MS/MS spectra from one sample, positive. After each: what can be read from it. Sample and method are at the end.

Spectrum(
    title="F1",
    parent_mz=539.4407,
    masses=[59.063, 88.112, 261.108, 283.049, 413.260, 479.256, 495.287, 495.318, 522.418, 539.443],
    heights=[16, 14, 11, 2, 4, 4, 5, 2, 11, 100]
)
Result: Tentative composition C31H59N2O5+. This ion alone may not settle the call. Elutes at 5.5 min.

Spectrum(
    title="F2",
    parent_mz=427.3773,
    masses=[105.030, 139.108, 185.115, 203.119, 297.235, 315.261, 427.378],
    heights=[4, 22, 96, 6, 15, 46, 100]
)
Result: The ion is C26H51O4+. A better scan would help confirm this. Elutes at 5.5 min.

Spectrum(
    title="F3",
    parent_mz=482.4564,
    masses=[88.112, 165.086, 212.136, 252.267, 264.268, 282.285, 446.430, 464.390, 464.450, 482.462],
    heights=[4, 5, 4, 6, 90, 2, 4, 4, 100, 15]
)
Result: The ion is C30H60NO3+. A better scan would help confirm this. Elutes at 5.5 min.

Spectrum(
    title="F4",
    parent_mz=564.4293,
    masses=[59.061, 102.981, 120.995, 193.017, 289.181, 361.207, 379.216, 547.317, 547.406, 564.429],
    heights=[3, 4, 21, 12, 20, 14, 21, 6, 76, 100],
    label=["", "", "C3H5O3S+", "C6H9O5S+", "", "", "C18H35O6S+", "", "C30H59O6S+ loss of NH3", "precursor"]
)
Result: Tentatively Propanoic acid, 3,3'-sulfonylbis-, didodecyl ester, CCCCCCCCCCCCOC(=O)CCS(=O)(=O)CCC(=O)OCCCCCCCCCCCC or a related isomer (C30H58O6S, [M+NH4]+). Elutes at 5.8 min.
Chance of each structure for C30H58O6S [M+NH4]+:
Propanoic acid, 3,3'-sulfonylbis-, didodecyl ester, CCCCCCCCCCCCOC(=O)CCS(=O)(=O)CCC(=O)OCCCCCCCCCCCC, p=0.61
other, p=0.39

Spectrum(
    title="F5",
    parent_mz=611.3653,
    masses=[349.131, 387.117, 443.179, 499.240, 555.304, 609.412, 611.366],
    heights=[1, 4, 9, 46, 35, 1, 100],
    label=["", "C24H20O3P+", "C28H28O3P+", "C32H36O3P+", "C36H44O3P+ loss of C4H8", "", "precursor"]
)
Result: Tentative composition C40H52O3P+. Likely class: Benzene and substituted derivatives. Elutes at 6.0 min.
Chance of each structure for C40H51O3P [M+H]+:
CC(C)(C)c1ccc(OP(Oc2ccc(-c3ccccc3)cc2)Oc2ccc(C(C)(C)C)cc2C(C)(C)C)c(C(C)(C)C)c1 (in silico), p=0.10
other, p=0.90

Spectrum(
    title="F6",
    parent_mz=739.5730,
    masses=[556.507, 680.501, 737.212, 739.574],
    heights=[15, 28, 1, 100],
    label=["", "C37H72NNaO6P+ loss of C3H9N", "", "precursor"]
)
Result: Ion C40H81N2NaO6P+, likely [M+Na]+ of C40H81N2O6P; structure open. Likely class: Sphingolipids. Elutes at 6.2 min.

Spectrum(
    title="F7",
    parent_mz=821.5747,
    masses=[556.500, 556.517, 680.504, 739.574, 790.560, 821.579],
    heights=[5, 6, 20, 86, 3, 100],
    label=["", "", "", "C42H80N2O6P+ loss of C4H2O2", "", "precursor"]
)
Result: A weak lead: PC 38:7, C46H78NO8P, [M+NH4]+. A better scan would help confirm this. Elutes at 6.2 min.

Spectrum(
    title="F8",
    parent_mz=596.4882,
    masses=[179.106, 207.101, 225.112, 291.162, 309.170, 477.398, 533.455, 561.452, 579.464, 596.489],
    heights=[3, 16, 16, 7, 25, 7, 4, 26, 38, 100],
    label=["C11H15O2+", "C12H15O3+", "C12H17O4+", "", "C17H25O5+", "", "C34H61O4+ loss of CH5NO2", "C35H61O5+ loss of H2O + NH3", "C35H63O6+ loss of NH3", "precursor"]
)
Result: Tentative composition C35H66NO6+. Elutes at 6.4 min.

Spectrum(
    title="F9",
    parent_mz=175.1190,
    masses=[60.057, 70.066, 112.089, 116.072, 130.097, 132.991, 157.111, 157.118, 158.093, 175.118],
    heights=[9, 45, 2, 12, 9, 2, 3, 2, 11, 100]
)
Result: The ion is C6H15N4O2+. A better scan would help confirm this. Elutes at 6.6 min.

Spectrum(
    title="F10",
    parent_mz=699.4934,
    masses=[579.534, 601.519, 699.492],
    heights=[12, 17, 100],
    label=["C35H72NaO4+", "C37H70NaO4+ loss of H3PO4", "precursor"]
)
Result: Ion C37H73NaO8P+, likely [M+Na]+ of C37H73O8P; structure open. Likely class: Glycerophospholipids. Elutes at 6.8 min.

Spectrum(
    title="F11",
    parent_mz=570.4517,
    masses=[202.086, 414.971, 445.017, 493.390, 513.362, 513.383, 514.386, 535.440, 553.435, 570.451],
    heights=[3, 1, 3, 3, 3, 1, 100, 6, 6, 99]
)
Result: Mass differences fit C4H8 to 514.386. Tentative formulas, best first: C36H60NO4+, score 0.35. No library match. Elutes at 6.9 min.

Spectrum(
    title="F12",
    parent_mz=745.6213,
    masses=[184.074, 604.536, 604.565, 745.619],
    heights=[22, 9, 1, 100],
    label=["C5H15NO4P+", "", "", "precursor"]
)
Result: The ion is C42H86N2O6P+. Elutes at 6.9 min.

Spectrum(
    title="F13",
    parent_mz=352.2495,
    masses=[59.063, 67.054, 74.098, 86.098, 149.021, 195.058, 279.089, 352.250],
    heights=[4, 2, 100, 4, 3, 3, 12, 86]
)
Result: The ion is C20H34NO4+. A better scan would help confirm this. Elutes at 6.9 min.

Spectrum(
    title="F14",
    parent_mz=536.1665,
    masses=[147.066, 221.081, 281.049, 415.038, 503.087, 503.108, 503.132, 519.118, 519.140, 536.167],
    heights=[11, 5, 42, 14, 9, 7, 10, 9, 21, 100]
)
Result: Reads as siloxane background ion. Elutes at 6.9 min.

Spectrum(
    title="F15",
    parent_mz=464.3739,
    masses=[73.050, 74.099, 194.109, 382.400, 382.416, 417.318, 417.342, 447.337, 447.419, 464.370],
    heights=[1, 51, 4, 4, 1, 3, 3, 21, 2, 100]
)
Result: Tentative composition C28H50NO4+. A better scan would help confirm this. Elutes at 7.0 min.

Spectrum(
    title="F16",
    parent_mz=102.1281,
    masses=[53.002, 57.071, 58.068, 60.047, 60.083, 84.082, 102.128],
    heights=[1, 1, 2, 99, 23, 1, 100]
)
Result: Tentative composition C6H16N+. Elutes at 7.0 min.

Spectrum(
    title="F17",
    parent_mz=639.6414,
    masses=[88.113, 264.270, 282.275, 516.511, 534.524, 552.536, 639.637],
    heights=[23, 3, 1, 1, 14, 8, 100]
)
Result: By mass alone: 88.113 C5H14N+. Tentative formulas, best first: C40H83N2O3+, score 0.17. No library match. Elutes at 7.1 min.

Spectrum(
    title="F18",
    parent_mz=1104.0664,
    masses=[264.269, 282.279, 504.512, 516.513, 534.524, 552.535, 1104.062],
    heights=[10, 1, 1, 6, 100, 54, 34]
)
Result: Tentative composition C70H139N2O6+. Some main peaks are unassigned, so the spectrum may be mixed. Elutes at 7.1 min.

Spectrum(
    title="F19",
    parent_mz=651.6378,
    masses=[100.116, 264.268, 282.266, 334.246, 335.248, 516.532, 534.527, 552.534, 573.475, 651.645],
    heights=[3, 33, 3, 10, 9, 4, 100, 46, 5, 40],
    label=["", "C18H34N+", "", "", "", "", "C35H68NO2+", "C35H70NO3+ loss of C6H13N", "", "precursor"]
)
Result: Probably Cer 41:2;O2, C41H79NO3, as [M+NH4]+. Elutes at 7.2 min.

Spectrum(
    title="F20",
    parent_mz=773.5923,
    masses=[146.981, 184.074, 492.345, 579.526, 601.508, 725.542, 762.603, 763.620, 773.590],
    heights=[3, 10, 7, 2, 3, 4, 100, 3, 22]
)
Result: The ion is C45H82NaO8+. This ion alone may not settle the call. Some main peaks are unassigned, so the spectrum may be mixed. Elutes at 7.2 min.

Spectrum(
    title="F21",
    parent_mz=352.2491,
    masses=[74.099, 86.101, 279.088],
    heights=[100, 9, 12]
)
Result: The ion is C20H34NO4+. A better scan would help confirm this. Elutes at 7.4 min.

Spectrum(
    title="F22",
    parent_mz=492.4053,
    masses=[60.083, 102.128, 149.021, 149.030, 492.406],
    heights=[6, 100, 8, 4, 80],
    label=["", "C6H16N+", "", "", "precursor"]
)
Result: Tentative composition C30H54NO4+. Elutes at 7.4 min.

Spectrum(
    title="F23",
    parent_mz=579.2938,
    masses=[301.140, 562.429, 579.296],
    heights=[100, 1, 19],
    label=["C16H22NaO4+", "", "precursor"]
)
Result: Tentative composition C32H44NaO8+. A better scan would help confirm this. Elutes at 7.5 min.

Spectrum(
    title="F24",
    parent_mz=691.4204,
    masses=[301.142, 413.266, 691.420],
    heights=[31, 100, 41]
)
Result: Tentative composition C40H60NaO8+. A better scan would help confirm this. Elutes at 7.5 min.

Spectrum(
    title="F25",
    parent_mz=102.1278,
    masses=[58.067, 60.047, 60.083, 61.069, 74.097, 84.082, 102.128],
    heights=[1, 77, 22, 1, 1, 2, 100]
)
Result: Tentative composition C6H16N+. Elutes at 7.5 min.

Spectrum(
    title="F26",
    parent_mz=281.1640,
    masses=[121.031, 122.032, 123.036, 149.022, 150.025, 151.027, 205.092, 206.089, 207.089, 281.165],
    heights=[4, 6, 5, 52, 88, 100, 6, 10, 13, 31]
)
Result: Tentative composition C16H23O4+. What was isolated is the M+2 isotope of that ion. Elutes at 7.5 min.

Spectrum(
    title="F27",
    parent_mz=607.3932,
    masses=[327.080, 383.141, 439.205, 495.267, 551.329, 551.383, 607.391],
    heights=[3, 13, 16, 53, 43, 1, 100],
    label=["", "C22H24O4P+", "C26H32O4P+", "C30H40O4P+", "C34H48O4P+ loss of C4H8", "", "precursor"]
)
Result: Ion C38H56O4P+, likely [M+H]+ of C38H55O4P; structure open. Likely class: Organic phosphoric acids and derivatives. Elutes at 7.6 min.
Chance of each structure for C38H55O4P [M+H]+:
CC(C)(C)c1ccc(OP(=O)(Oc2ccc(C(C)(C)C)cc2C(C)(C)C)Oc2ccc(C(C)(C)C)cc2C(C)(C)C)cc1 (in silico), p=0.16
(2-tert-butylphenyl) bis(2,4-ditert-butylphenyl) phosphate, CC(C)(C)c1ccc(OP(=O)(Oc2ccccc2C(C)(C)C)Oc2ccc(C(C)(C)C)cc2C(C)(C)C)c(C(C)(C)C)c1, p=0.04
other, p=0.80

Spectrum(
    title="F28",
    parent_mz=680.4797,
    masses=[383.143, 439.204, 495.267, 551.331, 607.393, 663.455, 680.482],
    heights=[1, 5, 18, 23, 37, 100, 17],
    label=["", "C26H32O4P+", "C30H40O4P+", "C34H48O4P+", "C38H56O4P+ loss of C4H11N", "C42H64O4P+ loss of NH3", "precursor"]
)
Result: [M+NH4]+ of C42H63O4P; best candidate, uncertain: Tris(2,4-di-tert-butylphenyl)phosphate, CC(C)(C)c1ccc(OP(=O)(Oc2ccc(C(C)(C)C)cc2C(C)(C)C)Oc2ccc(C(C)(C)C)cc2C(C)(C)C)c(C(C)(C)C)c1. Likely class: Organic phosphoric acids and derivatives. Elutes at 7.7 min.
Chance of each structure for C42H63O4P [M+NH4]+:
Tris(2,4-di-tert-butylphenyl)phosphate, CC(C)(C)c1ccc(OP(=O)(Oc2ccc(C(C)(C)C)cc2C(C)(C)C)Oc2ccc(C(C)(C)C)cc2C(C)(C)C)c(C(C)(C)C)c1, p=0.61
tris(3,5-ditert-butylphenyl) phosphate, CC(C)(C)c1cc(OP(=O)(Oc2cc(C(C)(C)C)cc(C(C)(C)C)c2)Oc2cc(C(C)(C)C)cc(C(C)(C)C)c2)cc(C(C)(C)C)c1, p=0.04
other, p=0.35

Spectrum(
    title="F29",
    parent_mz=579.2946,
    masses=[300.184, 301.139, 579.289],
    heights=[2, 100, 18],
    label=["", "C16H22NaO4+", "precursor"]
)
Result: Tentative composition C32H44NaO8+. Elutes at 7.9 min.

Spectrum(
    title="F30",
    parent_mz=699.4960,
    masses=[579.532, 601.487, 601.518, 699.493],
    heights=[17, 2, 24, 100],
    label=["C35H72NaO4+", "", "C37H70NaO4+ loss of H3PO4", "precursor"]
)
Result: Ion C37H73NaO8P+, likely [M+Na]+ of C37H73O8P; structure open. Likely class: Glycerophospholipids. A better scan would help confirm this. Elutes at 7.9 min.

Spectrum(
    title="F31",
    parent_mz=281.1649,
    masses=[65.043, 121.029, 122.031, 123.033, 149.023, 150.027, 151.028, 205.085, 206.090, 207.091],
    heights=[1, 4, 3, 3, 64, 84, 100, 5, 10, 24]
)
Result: Tentative composition C16H23O4+. What was isolated is the M+2 isotope of that ion. Elutes at 8.0 min.

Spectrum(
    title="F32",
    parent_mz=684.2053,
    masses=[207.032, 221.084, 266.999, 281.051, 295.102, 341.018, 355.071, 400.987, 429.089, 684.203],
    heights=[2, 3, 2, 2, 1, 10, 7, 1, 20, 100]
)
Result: Reads as siloxane background ion. Elutes at 8.1 min.

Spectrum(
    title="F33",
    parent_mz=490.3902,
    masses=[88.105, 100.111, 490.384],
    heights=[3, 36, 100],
    label=["", "C6H14N+", "precursor"]
)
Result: The ion is C30H52NO4+. Likely class: Steroids and steroid derivatives. A better scan would help confirm this. Elutes at 8.1 min.

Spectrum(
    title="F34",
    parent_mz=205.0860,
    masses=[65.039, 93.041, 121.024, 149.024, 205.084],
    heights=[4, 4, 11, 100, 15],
    label=["", "", "", "C8H5O3+ loss of C4H8", "precursor"]
)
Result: [M+H-H2O]+ of C12H14O4, probably Monobutyl phthalate, CCCCOC(=O)c1ccccc1C(=O)O. Likely class: Benzene and substituted derivatives. Elutes at 8.1 min.
Chance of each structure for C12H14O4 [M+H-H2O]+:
Monobutyl phthalate, CCCCOC(=O)c1ccccc1C(=O)O, p=0.82
other, p=0.18

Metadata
Organism: Mus musculus
This injection: run type: standard; strain: C57BL/6; material: lipid standards
Dataset: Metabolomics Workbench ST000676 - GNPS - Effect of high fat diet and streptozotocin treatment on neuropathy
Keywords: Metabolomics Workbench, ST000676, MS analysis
